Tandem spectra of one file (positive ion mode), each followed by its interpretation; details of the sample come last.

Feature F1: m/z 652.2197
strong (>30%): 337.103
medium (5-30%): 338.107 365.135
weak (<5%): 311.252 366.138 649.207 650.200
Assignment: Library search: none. Candidate ion formulas, none certain: C23H43NO18P+, score 0.20. tR 8.0 min.

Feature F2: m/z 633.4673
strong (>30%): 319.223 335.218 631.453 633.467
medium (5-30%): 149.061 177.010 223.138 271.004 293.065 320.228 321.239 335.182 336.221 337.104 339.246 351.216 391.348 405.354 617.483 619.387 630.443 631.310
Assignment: Ion formula probably C36H66NaO7+. The call may need more than this one scan. tR 8.9 min.

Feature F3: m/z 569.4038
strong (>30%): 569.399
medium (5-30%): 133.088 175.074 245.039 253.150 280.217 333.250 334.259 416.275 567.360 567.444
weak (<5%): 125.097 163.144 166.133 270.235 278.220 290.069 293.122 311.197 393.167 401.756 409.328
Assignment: Ion formula probably C30H58NaO8+. Another ion of the same compound would help confirm this. tR 9.0 min.

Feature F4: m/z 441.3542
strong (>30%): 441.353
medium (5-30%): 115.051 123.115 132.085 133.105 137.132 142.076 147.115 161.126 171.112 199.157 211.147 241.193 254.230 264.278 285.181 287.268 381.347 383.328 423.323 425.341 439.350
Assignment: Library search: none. Formula: undetermined. Low-mass fragments fit 171.112 C8H15N2O2+, 137.132 C10H17+. tR 9.3 min.

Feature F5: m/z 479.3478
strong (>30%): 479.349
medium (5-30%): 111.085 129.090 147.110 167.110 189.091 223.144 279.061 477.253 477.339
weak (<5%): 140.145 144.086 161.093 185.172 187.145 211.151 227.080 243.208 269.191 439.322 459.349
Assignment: Ion formula probably C30H48NaO3+. This scan alone may not settle the call. tR 9.5 min.

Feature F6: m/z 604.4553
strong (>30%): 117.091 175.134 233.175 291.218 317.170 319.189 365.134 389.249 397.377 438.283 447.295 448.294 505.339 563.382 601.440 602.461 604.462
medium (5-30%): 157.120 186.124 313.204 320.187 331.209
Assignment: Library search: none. Formula: undetermined. Low-mass fragments fit 117.091 C6H13O2+. tR 11.0 min.

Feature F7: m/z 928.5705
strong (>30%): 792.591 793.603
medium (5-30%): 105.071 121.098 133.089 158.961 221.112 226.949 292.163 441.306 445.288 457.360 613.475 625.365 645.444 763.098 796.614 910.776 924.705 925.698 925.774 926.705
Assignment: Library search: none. Formula: undetermined. tR 12.2 min.

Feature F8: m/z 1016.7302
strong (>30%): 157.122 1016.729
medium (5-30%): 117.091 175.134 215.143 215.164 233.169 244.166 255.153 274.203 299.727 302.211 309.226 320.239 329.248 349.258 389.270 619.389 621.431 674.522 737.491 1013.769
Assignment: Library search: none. Formula: undetermined. Low-mass fragments fit 157.122 C9H17O2+, 117.091 C6H13O2+. tR 12.8 min.

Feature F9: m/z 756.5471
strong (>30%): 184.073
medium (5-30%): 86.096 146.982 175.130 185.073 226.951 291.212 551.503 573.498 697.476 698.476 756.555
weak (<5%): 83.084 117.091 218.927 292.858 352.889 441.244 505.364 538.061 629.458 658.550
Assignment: Ion formula probably C42H79NO8P+. This scan alone may not settle the call. Confidence 0.64. tR 13.2 min.
Assigned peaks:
86.096 C5H12N+
117.091 C6H13O2+
184.073 C5H15NO4P+
551.503 C35H67O4+
573.498 C34H70O4P+
697.476 C39H70O8P+
698.476 C38H69NO8P+
756.555 precursor

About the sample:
Source: Homo sapiens
Instrument: maXis
Study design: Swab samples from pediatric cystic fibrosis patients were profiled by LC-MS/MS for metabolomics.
Method: maXis LC-MS/MS
Clinical group: pediatric cystic fibrosis
Study: Pediatric CF samples
